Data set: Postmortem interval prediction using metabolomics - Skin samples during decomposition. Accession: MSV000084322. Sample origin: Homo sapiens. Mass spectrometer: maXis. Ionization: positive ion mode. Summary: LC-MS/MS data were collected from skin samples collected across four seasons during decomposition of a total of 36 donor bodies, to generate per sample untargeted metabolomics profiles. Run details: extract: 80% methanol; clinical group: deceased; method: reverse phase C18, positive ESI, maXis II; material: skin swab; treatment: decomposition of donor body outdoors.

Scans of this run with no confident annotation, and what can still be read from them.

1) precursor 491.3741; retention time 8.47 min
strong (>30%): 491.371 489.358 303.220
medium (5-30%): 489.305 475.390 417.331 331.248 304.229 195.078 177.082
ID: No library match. No confident formula.

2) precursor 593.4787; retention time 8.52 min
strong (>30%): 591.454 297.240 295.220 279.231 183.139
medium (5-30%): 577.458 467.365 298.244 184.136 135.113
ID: Ion formula C36H65O6+; adduct and structure open. This scan alone may not settle the call. Some main peaks are unassigned, so the spectrum may be mixed.

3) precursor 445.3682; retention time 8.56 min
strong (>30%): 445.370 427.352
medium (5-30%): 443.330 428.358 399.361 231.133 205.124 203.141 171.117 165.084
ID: Best ion formula, uncertain: C29H49O3+. This scan alone may not settle the call.

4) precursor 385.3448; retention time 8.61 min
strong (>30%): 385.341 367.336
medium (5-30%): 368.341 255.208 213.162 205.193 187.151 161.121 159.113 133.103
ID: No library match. Candidate ion formulas, none certain: C27H45O+ (score 0.85, explains 44%); C25H46NaO+ (score 0.10, explains 53%). If C27H45O+: assigned ions: 367.336 C27H43+, 255.208 C19H27+, 213.162 C16H21+, 205.193 C15H25+, 133.103 C10H13+. Mass differences fit H2O to 367.336.

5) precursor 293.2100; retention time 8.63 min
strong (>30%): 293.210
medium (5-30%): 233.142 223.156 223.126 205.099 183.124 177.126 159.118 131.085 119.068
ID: Best ion formula, uncertain: C18H29O3+. This scan alone may not settle the call.

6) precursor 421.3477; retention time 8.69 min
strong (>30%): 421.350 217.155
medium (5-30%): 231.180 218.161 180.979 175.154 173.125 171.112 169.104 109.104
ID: Best ion formula, uncertain: C30H45O+. This scan alone may not settle the call. Some main peaks are unassigned, so the spectrum may be mixed.

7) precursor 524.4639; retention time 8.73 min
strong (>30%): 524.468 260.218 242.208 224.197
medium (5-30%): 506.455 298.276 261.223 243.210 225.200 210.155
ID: Best ion formula, uncertain: C32H62NO4+. This scan alone may not settle the call. Some main peaks are unassigned, so the spectrum may be mixed.

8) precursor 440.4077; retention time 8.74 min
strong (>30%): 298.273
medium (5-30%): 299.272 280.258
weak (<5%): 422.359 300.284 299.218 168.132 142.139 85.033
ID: Best ion formula, uncertain: C27H54NO3+. Confidence 0.76.
Peak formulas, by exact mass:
  298.273 C18H36NO2+

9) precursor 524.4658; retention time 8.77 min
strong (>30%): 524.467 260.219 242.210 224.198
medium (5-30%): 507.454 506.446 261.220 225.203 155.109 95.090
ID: Best ion formula, uncertain: C32H62NO4+. This scan alone may not settle the call.

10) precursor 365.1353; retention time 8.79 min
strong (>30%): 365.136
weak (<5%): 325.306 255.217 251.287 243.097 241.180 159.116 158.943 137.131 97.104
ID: Best ion formula, uncertain: C20H22NaO5+. This ion alone may not settle the call.

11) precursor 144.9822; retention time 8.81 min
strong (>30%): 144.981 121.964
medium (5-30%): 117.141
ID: Ion formula C5H2N2NaS+; adduct and structure open. This scan alone may not settle the call. Some main peaks are unassigned, so the spectrum may be mixed.

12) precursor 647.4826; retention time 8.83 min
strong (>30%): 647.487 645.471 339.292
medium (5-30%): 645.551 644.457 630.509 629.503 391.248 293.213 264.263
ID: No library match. No confident formula.

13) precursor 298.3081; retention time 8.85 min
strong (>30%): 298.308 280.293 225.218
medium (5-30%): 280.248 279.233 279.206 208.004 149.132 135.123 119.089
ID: Best ion formula, uncertain: C19H40NO+. This scan alone may not settle the call.

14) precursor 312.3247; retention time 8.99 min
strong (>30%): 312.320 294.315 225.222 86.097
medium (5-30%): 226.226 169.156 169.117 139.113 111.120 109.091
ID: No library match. Candidate ion formulas, none certain: C20H42NO+ (score 0.90, explains 32%). The first would be C20H41NO as [M+H]+. If C20H42NO+: fragment formulas: 294.315 C20H40N+, 225.222 C15H29O+, 139.113 C9H15O+, 86.097 C5H12N+. Mass differences fit H2O to 294.315.

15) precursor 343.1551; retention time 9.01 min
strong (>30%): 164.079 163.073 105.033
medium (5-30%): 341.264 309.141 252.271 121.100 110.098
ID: Ion formula C20H23O5+; adduct and structure open. This scan alone may not settle the call. Some main peaks are unassigned, so the spectrum may be mixed.

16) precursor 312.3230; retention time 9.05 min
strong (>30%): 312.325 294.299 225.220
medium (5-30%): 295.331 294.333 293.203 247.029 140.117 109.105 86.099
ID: Best ion formula, uncertain: C20H42NO+. This scan alone may not settle the call. Some main peaks are unassigned, so the spectrum may be mixed.

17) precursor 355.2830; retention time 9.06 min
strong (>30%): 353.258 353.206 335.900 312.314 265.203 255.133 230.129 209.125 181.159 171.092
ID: Best ion formula, uncertain: C21H39O4+. This scan alone may not settle the call.

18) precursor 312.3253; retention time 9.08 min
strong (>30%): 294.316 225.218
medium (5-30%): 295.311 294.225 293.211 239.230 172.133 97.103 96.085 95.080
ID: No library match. No confident formula. Mass differences fit H2O to 294.316. Low-mass fragments fit 97.103 C7H13+.

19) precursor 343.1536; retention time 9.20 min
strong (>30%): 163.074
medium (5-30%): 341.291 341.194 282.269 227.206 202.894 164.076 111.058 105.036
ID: [M+H]+ of C20H22O5; best candidate, uncertain: Di(propylene glycol) dibenzoate, CC(COCC(C)OC(=O)c1ccccc1)OC(=O)c1ccccc1. This scan alone may not settle the call. Confidence 0.67.
Ranked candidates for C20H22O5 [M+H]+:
  Di(propylene glycol) dibenzoate, CC(COCC(C)OC(=O)c1ccccc1)OC(=O)c1ccccc1, p=0.67
  2-(2-benzoyloxypropoxy)propyl benzoate, CC(COC(=O)c1ccccc1)OCC(C)OC(=O)c1ccccc1, p=0.06
  3-(3-benzoyloxypropoxy)propyl benzoate, O=C(OCCCOCCCOC(=O)c1ccccc1)c1ccccc1, p=0.06
  none of these, p=0.21
Peak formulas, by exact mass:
  163.074 C10H11O2+

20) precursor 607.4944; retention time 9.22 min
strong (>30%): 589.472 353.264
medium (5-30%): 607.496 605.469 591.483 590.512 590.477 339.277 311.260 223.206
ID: Best ion formula, uncertain: C37H67O6+. This scan alone may not settle the call. Some main peaks are unassigned, so the spectrum may be mixed.

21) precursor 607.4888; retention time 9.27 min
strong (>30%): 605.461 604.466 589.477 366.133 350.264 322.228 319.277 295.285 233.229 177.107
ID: Best ion formula, uncertain: C37H67O6+. This scan alone may not settle the call.

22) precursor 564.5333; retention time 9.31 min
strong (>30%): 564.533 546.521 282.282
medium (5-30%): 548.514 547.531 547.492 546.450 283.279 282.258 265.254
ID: Best ion formula, uncertain: C36H70NO3+. Confidence 0.74.
Peak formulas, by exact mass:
  265.254 C18H33O+
  282.282 C18H36NO+
  546.521 C36H68NO2+
  564.533 precursor

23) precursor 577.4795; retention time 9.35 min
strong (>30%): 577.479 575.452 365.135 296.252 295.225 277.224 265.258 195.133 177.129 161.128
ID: Best ion formula, uncertain: C36H65O5+. This scan alone may not settle the call. Some main peaks are unassigned, so the spectrum may be mixed.

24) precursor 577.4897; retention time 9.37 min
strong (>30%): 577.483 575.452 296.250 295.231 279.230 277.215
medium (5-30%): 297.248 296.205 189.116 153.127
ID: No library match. No confident formula.

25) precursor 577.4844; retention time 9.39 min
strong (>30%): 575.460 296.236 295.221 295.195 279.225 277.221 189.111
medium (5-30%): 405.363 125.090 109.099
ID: Ion formula C36H65O5+; adduct and structure open. This scan alone may not settle the call. Some main peaks are unassigned, so the spectrum may be mixed.

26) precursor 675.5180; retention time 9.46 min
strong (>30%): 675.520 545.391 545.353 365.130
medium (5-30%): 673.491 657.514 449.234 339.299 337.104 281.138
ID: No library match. No confident formula. Mass differences fit H2O to 657.514.

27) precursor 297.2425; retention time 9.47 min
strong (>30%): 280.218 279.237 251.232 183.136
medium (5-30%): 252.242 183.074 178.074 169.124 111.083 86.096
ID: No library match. No confident formula. Mass differences fit NH3 to 280.218. Low-mass fragments fit 86.096 C5H12N+. Possible markers: 86.096 (leucine or isoleucine immonium).

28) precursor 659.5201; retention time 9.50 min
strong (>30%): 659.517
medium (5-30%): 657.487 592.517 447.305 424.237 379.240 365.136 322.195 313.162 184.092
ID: Ion formula C39H72NaO6+; adduct and structure open. This scan alone may not settle the call.

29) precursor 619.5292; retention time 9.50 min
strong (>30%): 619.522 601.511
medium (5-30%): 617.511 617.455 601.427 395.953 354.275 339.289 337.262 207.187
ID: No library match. No confident formula.

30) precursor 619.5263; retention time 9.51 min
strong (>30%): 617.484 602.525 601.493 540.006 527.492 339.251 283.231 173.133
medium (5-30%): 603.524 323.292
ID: Best ion formula, uncertain: C39H71O5+. This scan alone may not settle the call.
